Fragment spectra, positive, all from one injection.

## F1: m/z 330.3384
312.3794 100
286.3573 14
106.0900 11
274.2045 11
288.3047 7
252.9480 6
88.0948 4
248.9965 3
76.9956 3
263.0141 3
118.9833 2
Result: Ion formula probably C20H44NO2+. Much of the strong signal is not assigned to this ion. Retention 22.7 min.

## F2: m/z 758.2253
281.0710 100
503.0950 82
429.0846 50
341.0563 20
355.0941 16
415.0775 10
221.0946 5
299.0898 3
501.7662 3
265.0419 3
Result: Reads as siloxane background ion. This scan alone may not settle the call. Estimated probability 0.93. Retention 23.0 min.

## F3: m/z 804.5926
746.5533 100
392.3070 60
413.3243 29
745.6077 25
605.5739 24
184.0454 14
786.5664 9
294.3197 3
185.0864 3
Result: Ion formula probably C47H83NO7P+. This scan alone may not settle the call. Estimated probability 0.74. Retention 22.6 min.
Annotated peaks: m/z 746.5533 C44H77NO6P+ (loss of C3H6O)

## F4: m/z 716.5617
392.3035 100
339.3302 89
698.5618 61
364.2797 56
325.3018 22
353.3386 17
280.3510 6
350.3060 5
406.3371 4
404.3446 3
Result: Ion formula probably C40H79NO7P+. Retention 22.6 min.

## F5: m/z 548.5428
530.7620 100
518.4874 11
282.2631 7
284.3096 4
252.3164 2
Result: Composition C36H70NO2+; not identified further. This scan alone may not settle the call. Much of the strong signal is not assigned to this ion. Retention 22.6 min.

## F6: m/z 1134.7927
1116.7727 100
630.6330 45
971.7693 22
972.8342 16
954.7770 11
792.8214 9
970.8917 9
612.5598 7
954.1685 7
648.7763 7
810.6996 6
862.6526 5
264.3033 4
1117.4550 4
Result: Ion formula probably C60H112NO18+. Retention 22.9 min.

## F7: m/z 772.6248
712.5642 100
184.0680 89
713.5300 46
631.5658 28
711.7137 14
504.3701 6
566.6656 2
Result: Ion formula probably C44H87NO7P+. This scan alone may not settle the call. Retention 23.0 min.

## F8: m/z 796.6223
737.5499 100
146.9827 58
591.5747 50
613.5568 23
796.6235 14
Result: Ion formula probably C44H88NNaO7P+. Estimated probability 0.80. Retention 23.0 min.
Annotated peaks: m/z 146.9827 C2H5NaO4P+; m/z 591.5747 C39H75O3+; m/z 737.5499 C41H79NaO7P+ (loss of C3H9N); m/z 796.6235 C44H88NNaO7P+ precursor

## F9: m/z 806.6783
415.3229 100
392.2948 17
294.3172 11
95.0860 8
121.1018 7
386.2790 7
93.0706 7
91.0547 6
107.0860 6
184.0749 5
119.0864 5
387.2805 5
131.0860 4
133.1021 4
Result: By mass alone: 121.1018 C9H13+, 107.0860 C8H11+, 95.0860 C7H11+, 93.0706 C7H9+, 91.0547 C7H7+. Retention 23.0 min.

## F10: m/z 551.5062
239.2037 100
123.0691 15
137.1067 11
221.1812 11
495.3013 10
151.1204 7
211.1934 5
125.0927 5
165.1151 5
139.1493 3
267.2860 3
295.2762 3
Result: Composition C35H67O4+; not identified further. This scan alone may not settle the call. Much of the strong signal is not assigned to this ion. Retention 23.4 min.

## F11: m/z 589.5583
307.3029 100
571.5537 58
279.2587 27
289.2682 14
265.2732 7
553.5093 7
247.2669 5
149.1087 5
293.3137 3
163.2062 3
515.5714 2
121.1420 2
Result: Ion formula probably C39H73O3+. This scan alone may not settle the call. Much of the strong signal is not assigned to this ion. Retention 23.2 min.

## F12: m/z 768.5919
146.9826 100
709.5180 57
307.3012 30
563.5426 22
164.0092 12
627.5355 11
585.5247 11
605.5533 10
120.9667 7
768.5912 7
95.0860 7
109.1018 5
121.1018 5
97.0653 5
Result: A weak lead: PC O-34:1, C42H84NO7P, [M+Na]+. Estimated probability 0.57. Retention 22.9 min.
Annotated peaks: m/z 95.0860 C7H11+; m/z 97.0653 C6H9O+; m/z 109.1018 C8H13+; m/z 121.1018 C9H13+; m/z 146.9826 C2H5NaO4P+; m/z 164.0092 C2H8NNaO4P+; m/z 307.3012 C21H39O+; m/z 585.5247 C37H70NaO3+; m/z 709.5180 C39H75NaO7P+ (loss of C3H9N); m/z 768.5912 C42H84NNaO7P+ precursor

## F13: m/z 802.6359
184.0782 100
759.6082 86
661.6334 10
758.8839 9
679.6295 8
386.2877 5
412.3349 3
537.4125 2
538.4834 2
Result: Ion formula probably C45H89NO8P+. Much of the strong signal is not assigned to this ion. Retention 22.7 min.

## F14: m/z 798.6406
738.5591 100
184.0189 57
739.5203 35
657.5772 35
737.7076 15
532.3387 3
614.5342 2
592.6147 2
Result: Composition C46H89NO7P+; not identified further. This scan alone may not settle the call. Estimated probability 0.90. Retention 23.0 min.
Annotated peaks: m/z 738.5591 C43H79O7P+•

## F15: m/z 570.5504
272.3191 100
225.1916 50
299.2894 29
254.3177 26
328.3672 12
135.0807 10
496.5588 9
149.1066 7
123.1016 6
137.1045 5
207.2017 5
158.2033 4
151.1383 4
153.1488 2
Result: Ion formula probably C35H72NO4+. This scan alone may not settle the call. Much of the strong signal is not assigned to this ion. Retention 22.8 min.

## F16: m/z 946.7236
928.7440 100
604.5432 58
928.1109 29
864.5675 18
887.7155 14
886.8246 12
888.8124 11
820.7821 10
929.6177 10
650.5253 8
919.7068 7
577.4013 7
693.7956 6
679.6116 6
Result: Ion formula probably C52H100NO13+. This scan alone may not settle the call. Much of the strong signal is not assigned to this ion. Retention 23.3 min.

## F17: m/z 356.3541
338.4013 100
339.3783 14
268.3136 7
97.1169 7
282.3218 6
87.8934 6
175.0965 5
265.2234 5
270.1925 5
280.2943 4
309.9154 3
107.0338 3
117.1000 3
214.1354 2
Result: Ion formula probably C22H46NO2+. Much of the strong signal is not assigned to this ion. Retention 22.8 min.

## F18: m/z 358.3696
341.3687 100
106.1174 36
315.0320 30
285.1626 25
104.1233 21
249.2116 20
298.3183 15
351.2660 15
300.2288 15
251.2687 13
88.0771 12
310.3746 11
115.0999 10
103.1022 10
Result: Composition C22H48NO2+; not identified further. Much of the strong signal is not assigned to this ion. Retention 22.8 min.

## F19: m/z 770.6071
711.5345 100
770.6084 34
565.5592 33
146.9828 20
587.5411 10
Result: Likely formula C42H86NO7P ([M+Na]+, ion C42H86NNaO7P+). Likely class: Glycerophospholipids. Estimated probability 0.87. Retention 23.0 min.
Annotated peaks: m/z 146.9828 C2H5NaO4P+; m/z 565.5592 C37H73O3+; m/z 711.5345 C39H77NaO7P+ (loss of C3H9N); m/z 770.6084 C42H86NNaO7P+ precursor

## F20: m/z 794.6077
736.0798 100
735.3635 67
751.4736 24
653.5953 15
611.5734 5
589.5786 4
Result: Composition C44H86NNaO7P+; not identified further. This scan alone may not settle the call. Much of the strong signal is not assigned to this ion. Retention 22.9 min.

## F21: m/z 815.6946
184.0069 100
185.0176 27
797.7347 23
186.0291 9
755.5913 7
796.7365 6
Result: Ion formula probably C47H94N2O6P+. What was isolated is the M+2 isotope of that ion. Retention 23.4 min.

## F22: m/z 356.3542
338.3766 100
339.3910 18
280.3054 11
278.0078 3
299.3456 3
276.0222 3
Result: Composition C22H46NO2+; not identified further. Much of the strong signal is not assigned to this ion. Retention 23.3 min.

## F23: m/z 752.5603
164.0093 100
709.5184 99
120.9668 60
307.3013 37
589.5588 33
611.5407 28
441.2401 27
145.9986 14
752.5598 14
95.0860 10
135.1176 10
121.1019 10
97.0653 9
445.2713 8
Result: Likely formula C41H80NO7P ([M+Na]+, ion C41H80NNaO7P+). This scan alone may not settle the call. Estimated probability 0.71. Retention 23.3 min.
Annotated peaks: m/z 95.0860 C7H11+; m/z 97.0653 C6H9O+; m/z 121.1019 C9H13+; m/z 135.1176 C10H15+; m/z 145.9986 C2H6NNaO3P+; m/z 164.0093 C2H8NNaO4P+; m/z 307.3013 C21H39O+; m/z 441.2401 C21H39NaO6P+; m/z 445.2713 C21H43NaO6P+; m/z 589.5588 C39H73O3+; m/z 611.5407 C39H72NaO3+; m/z 709.5184 C39H75NaO7P+ (loss of C2H5N); m/z 752.5598 C41H80NNaO7P+ precursor

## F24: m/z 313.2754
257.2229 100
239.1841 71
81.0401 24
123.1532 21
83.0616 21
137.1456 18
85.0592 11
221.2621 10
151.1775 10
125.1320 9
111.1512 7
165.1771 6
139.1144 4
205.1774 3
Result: Composition C19H37O3+; not identified further. This scan alone may not settle the call. Much of the strong signal is not assigned to this ion. Retention 22.7 min.

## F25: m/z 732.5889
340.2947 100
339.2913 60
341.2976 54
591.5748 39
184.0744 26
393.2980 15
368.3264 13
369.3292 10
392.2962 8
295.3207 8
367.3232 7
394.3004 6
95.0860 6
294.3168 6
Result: By mass alone: 95.0860 C7H11+. Retention 23.3 min.

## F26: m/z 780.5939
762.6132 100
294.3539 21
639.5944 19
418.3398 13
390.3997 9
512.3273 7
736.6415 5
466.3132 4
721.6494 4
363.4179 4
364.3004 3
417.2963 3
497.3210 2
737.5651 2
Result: Ion formula probably C45H83NO7P+. Much of the strong signal is not assigned to this ion. Retention 22.9 min.

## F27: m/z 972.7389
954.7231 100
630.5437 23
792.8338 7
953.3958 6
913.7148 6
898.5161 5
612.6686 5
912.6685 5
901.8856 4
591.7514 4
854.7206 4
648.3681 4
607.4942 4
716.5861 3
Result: Ion formula probably C54H102NO13+. Retention 23.2 min.

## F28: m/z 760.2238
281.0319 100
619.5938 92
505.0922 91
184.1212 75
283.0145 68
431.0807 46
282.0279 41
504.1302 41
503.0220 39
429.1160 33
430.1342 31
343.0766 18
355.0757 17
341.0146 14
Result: Reads as siloxane background ion. This scan alone may not settle the call. Estimated probability 0.93. Retention 23.0 min.

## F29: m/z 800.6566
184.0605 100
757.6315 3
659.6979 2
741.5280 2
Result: Likely formula C46H90NO7P ([M+H]+, ion C46H91NO7P+). This scan alone may not settle the call. Estimated probability 0.76. Retention 23.4 min.
Annotated peaks: m/z 184.0605 C8H10NO4+

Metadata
Sample origin: Homo sapiens
Mass spectrometer: LTQ Orbitrap Velos
Study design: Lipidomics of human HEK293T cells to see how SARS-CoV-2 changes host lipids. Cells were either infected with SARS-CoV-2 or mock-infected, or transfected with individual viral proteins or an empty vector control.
Run details: time: 48 h; strain: HEK293T; material: cells; treatment: viral protein M plasmid
Title: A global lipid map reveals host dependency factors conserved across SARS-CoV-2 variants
